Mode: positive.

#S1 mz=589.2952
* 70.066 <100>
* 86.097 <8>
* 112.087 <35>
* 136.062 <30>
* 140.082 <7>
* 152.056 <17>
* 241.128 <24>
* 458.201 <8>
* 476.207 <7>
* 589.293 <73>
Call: Low-mass fragments fit 140.082 C6H10N3O+, 136.062 C5H6N5+, 112.087 C5H10N3+, 86.097 C5H12N+, 70.066 C4H8N+. RT 61 s.

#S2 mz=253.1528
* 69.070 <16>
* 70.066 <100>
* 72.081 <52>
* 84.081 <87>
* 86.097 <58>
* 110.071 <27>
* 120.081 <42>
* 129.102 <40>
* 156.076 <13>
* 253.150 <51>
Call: Low-mass fragments fit 120.081 C8H10N+, 86.097 C5H12N+, 84.081 C5H10N+, 72.081 C4H10N+, 70.066 C4H8N+, 69.070 C5H9+. RT 122 s.

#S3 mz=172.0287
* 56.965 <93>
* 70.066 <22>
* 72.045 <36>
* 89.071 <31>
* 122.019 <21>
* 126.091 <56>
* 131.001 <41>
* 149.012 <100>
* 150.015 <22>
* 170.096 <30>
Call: No confident match or formula. RT 125 s.

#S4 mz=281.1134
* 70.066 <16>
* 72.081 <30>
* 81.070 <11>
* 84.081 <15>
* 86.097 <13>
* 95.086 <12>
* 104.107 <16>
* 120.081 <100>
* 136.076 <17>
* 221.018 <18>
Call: [M+H]+ of C13H16N2O5; probably H-phe-asp-oh, NC(Cc1ccccc1)C(=O)NC(CC(=O)O)C(=O)O or a near isomer. Likely class: Carboxylic acids and derivatives. RT 38 s.
Peak assignments: 70.066 C4H8N+; 72.081 C4H10N+; 81.070 C6H9+; 84.081 C5H10N+; 86.097 C5H12N+; 95.086 C7H11+; 120.081 C8H10N+; 136.076 C8H10NO+
Candidates for C13H16N2O5 [M+H]+, with the chance of each: H-phe-asp-oh, NC(Cc1ccccc1)C(=O)NC(CC(=O)O)C(=O)O (73%); not listed (27%)

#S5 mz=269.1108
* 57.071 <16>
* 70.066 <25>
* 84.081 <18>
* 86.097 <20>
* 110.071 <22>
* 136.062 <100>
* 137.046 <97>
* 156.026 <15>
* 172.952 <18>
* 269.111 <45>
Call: C10H18N2NaO5+; most likely C10H18N2O5 as [M+Na]+. No structure assigned. This ion alone may not settle the call. RT 51 s.
Peak assignments: 57.071 C4H9+; 70.066 C4H8N+; 84.081 C5H10N+; 86.097 C5H12N+; 136.062 C4H10NO4+; 137.046 C4H9O5+; 156.026 C4H7NNaO4+; 269.111 C10H18N2NaO5+ precursor

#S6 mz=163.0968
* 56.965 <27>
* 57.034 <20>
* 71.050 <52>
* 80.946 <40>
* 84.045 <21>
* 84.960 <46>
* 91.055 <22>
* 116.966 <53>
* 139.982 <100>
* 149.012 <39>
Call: C7H15O4+; most likely C7H14O4 as [M+H]+. No structure assigned. Much of the strong signal is not assigned to this ion. RT 120 s.

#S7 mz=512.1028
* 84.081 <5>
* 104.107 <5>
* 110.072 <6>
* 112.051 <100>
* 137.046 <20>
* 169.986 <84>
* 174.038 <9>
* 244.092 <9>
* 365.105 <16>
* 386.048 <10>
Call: Low-mass fragments fit 112.051 C4H6N3O+, 104.107 C5H14NO+, 84.081 C5H10N+. RT 23 s.

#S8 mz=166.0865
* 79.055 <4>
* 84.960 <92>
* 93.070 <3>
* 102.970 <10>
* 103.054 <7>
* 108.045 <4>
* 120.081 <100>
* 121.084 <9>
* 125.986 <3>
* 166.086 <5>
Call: C9H12NO2+; most likely C9H11NO2 as [M+H]+. No structure assigned. Much of the strong signal is not assigned to this ion. RT 102 s.

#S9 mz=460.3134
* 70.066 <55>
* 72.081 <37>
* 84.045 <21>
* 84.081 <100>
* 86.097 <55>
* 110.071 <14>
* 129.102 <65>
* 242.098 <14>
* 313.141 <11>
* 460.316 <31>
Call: C21H42N5O6+; most likely C21H41N5O6 as [M+H]+. No structure assigned. RT 45 s.
Peak assignments: 70.066 C4H8N+; 72.081 C4H10N+; 84.045 C4H6NO+; 84.081 C5H10N+; 86.097 C5H12N+; 110.071 C5H8N3+; 129.102 C6H13N2O+; 460.316 C21H42N5O6+ precursor
Candidates for C21H41N5O6 [M+H]+, with the chance of each: CC(C)CC(NC(=O)C(NC(=O)C(N)CCCCN)C(C)C)C(=O)NC(C(=O)O)C(C)O (in silico) (8%); CCC(C)C(NC(=O)C(NC(=O)C(N)CCCCN)C(C)C)C(=O)NC(C(=O)O)C(C)O (in silico) (3%); not listed (89%)

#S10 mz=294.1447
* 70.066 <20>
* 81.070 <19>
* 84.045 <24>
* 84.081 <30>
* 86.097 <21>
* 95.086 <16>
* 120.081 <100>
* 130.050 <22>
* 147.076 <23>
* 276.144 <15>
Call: Tentatively Phe-Gln, NC(=O)CCC(NC(=O)C(N)Cc1ccccc1)C(=O)O or a related isomer (C14H19N3O4, [M+H]+). Likely class: Carboxylic acids and derivatives. RT 36 s.
Peak assignments: 70.066 C4H8N+; 81.070 C6H9+; 84.045 C4H6NO+; 84.081 C5H10N+; 86.097 C5H12N+; 95.086 C7H11+; 120.081 C8H10N+; 130.050 C5H8NO3+; 147.076 C5H11N2O3+
Candidates for C14H19N3O4 [M+H]+, with the chance of each: Phe-Gln, NC(=O)CCC(NC(=O)C(N)Cc1ccccc1)C(=O)O (47%); Phenylalanyl-Gamma-glutamate, NC(CCC(=O)NC(=O)C(N)Cc1ccccc1)C(=O)O (7%); not listed (46%)

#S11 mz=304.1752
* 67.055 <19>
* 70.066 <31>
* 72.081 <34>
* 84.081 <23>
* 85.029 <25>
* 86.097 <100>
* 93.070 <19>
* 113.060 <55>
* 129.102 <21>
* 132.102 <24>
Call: Best ion formula, uncertain: C14H26NO6+. RT 74 s.
Peak assignments: 67.055 C5H7+; 70.066 C4H8N+; 72.081 C4H10N+; 84.081 C5H10N+; 85.029 C4H5O2+; 86.097 C5H12N+; 93.070 C7H9+; 113.060 C6H9O2+; 132.102 C6H14NO2+

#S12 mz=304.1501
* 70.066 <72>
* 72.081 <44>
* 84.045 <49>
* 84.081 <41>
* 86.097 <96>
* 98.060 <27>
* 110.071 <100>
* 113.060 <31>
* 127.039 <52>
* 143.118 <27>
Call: Best ion formula, uncertain: C12H22N3O6+. This scan alone may not settle the call. RT 36 s.
Peak assignments: 70.066 C4H8N+; 72.081 C4H10N+; 84.045 C4H6NO+; 84.081 C5H10N+; 86.097 C5H12N+; 98.060 C5H8NO+; 110.071 C5H8N3+; 113.060 C6H9O2+; 127.039 C6H7O3+; 143.118 C7H15N2O+

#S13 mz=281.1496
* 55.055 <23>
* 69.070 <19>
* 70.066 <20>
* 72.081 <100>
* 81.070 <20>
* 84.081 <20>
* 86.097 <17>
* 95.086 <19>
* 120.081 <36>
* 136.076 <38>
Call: Tentatively Val-Tyr, CC(C)C(N)C(=O)NC(Cc1ccc(O)cc1)C(=O)O or a related isomer (C14H20N2O4, [M+H]+). Likely class: Carboxylic acids and derivatives. RT 48 s.
Peak assignments: 55.055 C4H7+; 69.070 C5H9+; 70.066 C4H8N+; 72.081 C4H10N+; 81.070 C6H9+; 84.081 C5H10N+; 86.097 C5H12N+; 95.086 C7H11+; 120.081 C8H10N+; 136.076 C8H10NO+
Candidates for C14H20N2O4 [M+H]+, with the chance of each: Val-Tyr, CC(C)C(N)C(=O)NC(Cc1ccc(O)cc1)C(=O)O (52%); not listed (48%)

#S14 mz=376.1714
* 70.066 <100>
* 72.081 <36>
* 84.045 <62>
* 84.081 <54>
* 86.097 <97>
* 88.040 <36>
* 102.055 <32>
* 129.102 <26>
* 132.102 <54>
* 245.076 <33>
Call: C15H26N3O8+; most likely C15H25N3O8 as [M+H]+. No structure assigned. Likely class: Polypeptides. RT 105 s.
Peak assignments: 70.066 C4H8N+; 72.081 C4H10N+; 84.045 C4H6NO+; 84.081 C5H10N+; 86.097 C5H12N+; 88.040 C3H6NO2+; 102.055 C4H8NO2+; 129.102 C6H13N2O+; 132.102 C6H14NO2+; 245.076 C9H13N2O6+
Candidates for C15H25N3O8 [M+H]+, with the chance of each: Asp-Glu-Ile, CCC(C)C(NC(=O)C(CCC(=O)O)NC(=O)C(N)CC(=O)O)C(=O)O (12%); Asp-Glu-Leu, CC(C)CC(NC(=O)C(CCC(=O)O)NC(=O)C(N)CC(=O)O)C(=O)O (10%); Glu-Asp-Leu, CC(C)CC(NC(=O)C(CC(=O)O)NC(=O)C(N)CCC(=O)O)C(=O)O (3%); not listed (75%)

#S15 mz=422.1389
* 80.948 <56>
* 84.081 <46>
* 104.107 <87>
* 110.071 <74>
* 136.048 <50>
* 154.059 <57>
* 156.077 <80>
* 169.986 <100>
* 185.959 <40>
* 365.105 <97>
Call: Low-mass fragments fit 156.077 C6H10N3O2+, 110.071 C5H8N3+, 104.107 C5H14NO+, 84.081 C5H10N+. RT 19 s.

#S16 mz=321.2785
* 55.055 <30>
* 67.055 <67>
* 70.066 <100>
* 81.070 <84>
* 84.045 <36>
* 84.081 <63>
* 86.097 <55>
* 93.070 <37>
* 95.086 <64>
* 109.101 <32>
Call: Low-mass fragments fit 109.101 C8H13+, 95.086 C7H11+, 93.070 C7H9+, 86.097 C5H12N+, 84.081 C5H10N+, 84.045 C4H6NO+, 81.070 C6H9+, 70.066 C4H8N+, 67.055 C5H7+, 55.055 C4H7+. RT 89 s.

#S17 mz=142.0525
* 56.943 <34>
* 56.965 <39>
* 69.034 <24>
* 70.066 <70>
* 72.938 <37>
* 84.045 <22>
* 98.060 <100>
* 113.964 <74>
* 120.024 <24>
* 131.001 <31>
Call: C6H8NO3+; most likely C6H7NO3 as [M+H]+. No structure assigned. Much of the strong signal is not assigned to this ion. RT 124 s.

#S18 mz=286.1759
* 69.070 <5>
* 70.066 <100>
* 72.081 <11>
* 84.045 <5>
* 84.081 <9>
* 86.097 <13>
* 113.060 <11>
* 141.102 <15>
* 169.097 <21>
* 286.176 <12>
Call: [M+H]+ of C13H23N3O4; probably Pro-Ala-Val, CC(NC(=O)C1CCCN1)C(=O)NC(C(=O)O)C(C)C or a near isomer. Likely class: Carboxylic acids and derivatives. RT 63 s.
Peak assignments: 69.070 C5H9+; 70.066 C4H8N+; 72.081 C4H10N+; 84.045 C4H6NO+; 84.081 C5H10N+; 86.097 C5H12N+; 113.060 C6H9O2+; 141.102 C7H13N2O+; 169.097 C8H13N2O2+; 286.176 C13H24N3O4+ precursor
Candidates for C13H23N3O4 [M+H]+, with the chance of each: Pro-Ala-Val, CC(NC(=O)C1CCCN1)C(=O)NC(C(=O)O)C(C)C (70%); not listed (30%)

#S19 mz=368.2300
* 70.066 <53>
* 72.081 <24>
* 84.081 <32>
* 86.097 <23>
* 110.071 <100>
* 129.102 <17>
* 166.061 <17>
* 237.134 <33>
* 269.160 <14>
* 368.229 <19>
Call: C17H30N5O4+; most likely C17H29N5O4 as [M+H]+. No structure assigned. Likely class: Polypeptides. RT 127 s.
Peak assignments: 70.066 C4H8N+; 72.081 C4H10N+; 84.081 C5H10N+; 86.097 C5H12N+; 110.071 C5H8N3+; 129.102 C6H13N2O+; 166.061 C7H8N3O2+; 237.134 C11H17N4O2+; 269.160 C12H21N4O3+; 368.229 C17H30N5O4+ precursor
Candidates for C17H29N5O4 [M+H]+, with the chance of each: CCC(C)C(NC(=O)C(Cc1cnc[nH]1)NC(=O)C(N)C(C)C)C(=O)O (14%); CC(C)CC(NC(=O)C(Cc1cnc[nH]1)NC(=O)C(N)C(C)C)C(=O)O (7%); not listed (79%)

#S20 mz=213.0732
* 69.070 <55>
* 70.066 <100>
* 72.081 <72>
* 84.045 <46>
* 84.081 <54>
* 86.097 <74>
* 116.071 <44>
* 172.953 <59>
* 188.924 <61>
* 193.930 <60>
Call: Best ion formula, uncertain: C6H14KN4O2+. This spectrum alone may not be enough to confirm it. RT 49 s.
Peak assignments: 70.066 C4H8N+; 72.081 C4H10N+; 84.045 C4H6NO+; 84.081 C5H10N+; 86.097 C5H12N+; 116.071 C5H10NO2+
Candidates for C6H14N4O2 [M+K]+, with the chance of each: Arginine, NC(N)=NCCCC(N)C(=O)O (19%); not listed (81%)

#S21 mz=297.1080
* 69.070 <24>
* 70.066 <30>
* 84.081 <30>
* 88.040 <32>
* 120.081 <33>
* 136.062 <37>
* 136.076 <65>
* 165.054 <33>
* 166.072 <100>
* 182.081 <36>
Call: Best ion formula, uncertain: C13H17N2O6+. RT 33 s.
Peak assignments: 69.070 C5H9+; 70.066 C4H8N+; 84.081 C5H10N+; 88.040 C3H6NO2+; 120.081 C8H10N+; 136.076 C8H10NO+; 165.054 C9H9O3+; 166.072 C5H12NO5+; 182.081 C9H12NO3+
Candidates for C13H16N2O6 [M+H]+, with the chance of each: Aspartyltyrosine, NC(CC(=O)O)C(=O)NC(Cc1ccc(O)cc1)C(=O)O (34%); NC(CC(=O)NC(Cc1ccc(O)cc1)C(=O)O)C(=O)O (4%); not listed (62%)

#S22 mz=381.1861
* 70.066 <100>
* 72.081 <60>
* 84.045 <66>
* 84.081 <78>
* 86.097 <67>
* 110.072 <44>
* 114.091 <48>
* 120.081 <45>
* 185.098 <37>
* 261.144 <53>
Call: Best ion formula, uncertain: C15H29N2O9+. This spectrum alone may not be enough to confirm it. RT 45 s.
Peak assignments: 70.066 C4H8N+; 72.081 C4H10N+; 84.045 C4H6NO+; 84.081 C5H10N+; 86.097 C5H12N+; 114.091 C6H12NO+; 120.081 C8H10N+; 261.144 C11H21N2O5+

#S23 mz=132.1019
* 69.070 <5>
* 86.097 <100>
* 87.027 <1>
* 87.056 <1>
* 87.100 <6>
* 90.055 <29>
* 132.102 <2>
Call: Tentatively Leucine, CC(C)CC(N)C(=O)O or a related isomer (C6H13NO2, [M+H]+). Likely class: Carboxylic acids and derivatives. RT 24 s.
Peak assignments: 69.070 C5H9+; 86.097 C5H12N+; 90.055 C3H8NO2+; 132.102 C6H14NO2+ precursor
Candidates for C6H13NO2 [M+H]+, with the chance of each: Leucine, CC(C)CC(N)C(=O)O (56%); Isoleucine, CCC(C)C(N)C(=O)O (6%); not listed (38%)

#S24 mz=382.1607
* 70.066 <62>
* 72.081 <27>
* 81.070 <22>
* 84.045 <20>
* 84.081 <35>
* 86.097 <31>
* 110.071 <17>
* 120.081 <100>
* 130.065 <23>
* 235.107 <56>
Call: Tentatively Asp-Phe-Thr, CC(O)C(NC(=O)C(Cc1ccccc1)NC(=O)C(N)CC(=O)O)C(=O)O or a related isomer (C17H23N3O7, [M+H]+). Likely class: Polypeptides. RT 101 s.
Peak assignments: 70.066 C4H8N+; 72.081 C4H10N+; 81.070 C6H9+; 84.045 C4H6NO+; 84.081 C5H10N+; 86.097 C5H12N+; 110.071 C5H8N3+; 120.081 C8H10N+; 130.065 C9H8N+; 235.107 C12H15N2O3+
Candidates for C17H23N3O7 [M+H]+, with the chance of each: Asp-Phe-Thr, CC(O)C(NC(=O)C(Cc1ccccc1)NC(=O)C(N)CC(=O)O)C(=O)O (57%); Phe-Asp-Thr, CC(O)C(NC(=O)C(CC(=O)O)NC(=O)C(N)Cc1ccccc1)C(=O)O (4%); not listed (39%)

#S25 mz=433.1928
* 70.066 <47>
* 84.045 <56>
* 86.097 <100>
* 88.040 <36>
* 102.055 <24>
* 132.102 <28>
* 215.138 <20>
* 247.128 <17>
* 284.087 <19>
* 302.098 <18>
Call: C17H29N4O9+; most likely C17H28N4O9 as [M+H]+. No structure assigned. This scan alone may not settle the call. RT 87 s.
Peak assignments: 70.066 C4H8N+; 84.045 C4H6NO+; 86.097 C5H12N+; 88.040 C3H6NO2+; 102.055 C4H8NO2+; 132.102 C6H14NO2+; 215.138 C10H19N2O3+; 247.128 C10H19N2O5+; 284.087 C11H14N3O6+; 302.098 C11H16N3O7+

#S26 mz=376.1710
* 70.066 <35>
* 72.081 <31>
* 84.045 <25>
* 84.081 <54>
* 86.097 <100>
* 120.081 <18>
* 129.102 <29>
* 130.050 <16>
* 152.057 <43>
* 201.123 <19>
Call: Tentatively Leu-Asp-Glu, CC(C)CC(N)C(=O)NC(CC(=O)O)C(=O)NC(CCC(=O)O)C(=O)O or a related isomer (C15H25N3O8, [M+H]+). Likely class: Polypeptides. RT 34 s.
Peak assignments: 70.066 C4H8N+; 72.081 C4H10N+; 84.045 C4H6NO+; 84.081 C5H10N+; 86.097 C5H12N+; 120.081 C8H10N+; 129.102 C6H13N2O+; 130.050 C5H8NO3+; 152.057 C4H10NO5+; 201.123 C9H17N2O3+
Candidates for C15H25N3O8 [M+H]+, with the chance of each: Leu-Asp-Glu, CC(C)CC(N)C(=O)NC(CC(=O)O)C(=O)NC(CCC(=O)O)C(=O)O (8%); Leu-Glu-Asp, CC(C)CC(N)C(=O)NC(CCC(=O)O)C(=O)NC(CC(=O)O)C(=O)O (8%); not listed (84%)

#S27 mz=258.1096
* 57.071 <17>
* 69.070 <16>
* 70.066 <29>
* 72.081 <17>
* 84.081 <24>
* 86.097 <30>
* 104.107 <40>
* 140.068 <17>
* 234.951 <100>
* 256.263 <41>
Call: Ion formula C8H21NO6P+; adduct and structure open. This scan alone may not settle the call. RT 113 s.
Peak assignments: 57.071 C4H9+; 69.070 C5H9+; 70.066 C4H8N+; 72.081 C4H10N+; 84.081 C5H10N+; 86.097 C5H12N+; 104.107 C5H14NO+

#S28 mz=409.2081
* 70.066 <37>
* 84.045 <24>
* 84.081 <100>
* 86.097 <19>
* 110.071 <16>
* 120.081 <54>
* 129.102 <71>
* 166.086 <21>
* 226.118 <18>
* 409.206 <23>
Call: [M+H]+ of C19H28N4O6; probably Asp-Lys-Phe, NCCCCC(NC(=O)C(N)CC(=O)O)C(=O)NC(Cc1ccccc1)C(=O)O or a near isomer. Likely class: Polypeptides. RT 39 s.
Peak assignments: 70.066 C4H8N+; 84.045 C4H6NO+; 84.081 C5H10N+; 86.097 C5H12N+; 110.071 C5H8N3+; 120.081 C8H10N+; 129.102 C6H13N2O+; 166.086 C9H12NO2+; 226.118 C10H16N3O3+; 409.206 C19H29N4O6+ precursor
Candidates for C19H28N4O6 [M+H]+, with the chance of each: Asp-Lys-Phe, NCCCCC(NC(=O)C(N)CC(=O)O)C(=O)NC(Cc1ccccc1)C(=O)O (75%); not listed (25%)

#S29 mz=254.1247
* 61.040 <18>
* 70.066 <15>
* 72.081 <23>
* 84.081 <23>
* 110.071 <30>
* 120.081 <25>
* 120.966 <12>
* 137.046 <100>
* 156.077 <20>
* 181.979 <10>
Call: Tentatively Didanosine, O=c1nc[nH]c2c1ncn2C1CCC(CO)O1 (C10H12N4O3, [M+NH4]+). RT 24 s.
Peak assignments: 70.066 C4H8N+; 72.081 C4H10N+; 84.081 C5H10N+; 110.071 C5H8N3+; 120.081 C8H10N+; 137.046 C5H5N4O+; 156.077 C6H10N3O2+
Candidates for C10H12N4O3 [M+NH4]+, with the chance of each: Didanosine, O=c1nc[nH]c2c1ncn2C1CCC(CO)O1 (63%); not listed (37%)

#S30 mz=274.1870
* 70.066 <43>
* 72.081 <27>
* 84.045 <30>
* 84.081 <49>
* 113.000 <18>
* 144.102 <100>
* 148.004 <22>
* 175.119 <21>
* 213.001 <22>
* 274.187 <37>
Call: Best ion formula, uncertain: C11H24N5O3+. Likely class: Carboxylic acids and derivatives. RT 20 s.
Peak assignments: 70.066 C4H8N+; 72.081 C4H10N+; 84.045 C4H6NO+; 84.081 C5H10N+; 144.102 C7H14NO2+; 175.119 C6H15N4O2+; 274.187 C11H24N5O3+ precursor

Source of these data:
Species: Mus musculus
MS platform: Q Exactive Plus
Health: acute Chagas disease
Strain: C3H/HeJ
Method: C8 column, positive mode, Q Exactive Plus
Material: oesophagus
Treatment: infected, vehicle (water)
Time: 17 days after infection
Data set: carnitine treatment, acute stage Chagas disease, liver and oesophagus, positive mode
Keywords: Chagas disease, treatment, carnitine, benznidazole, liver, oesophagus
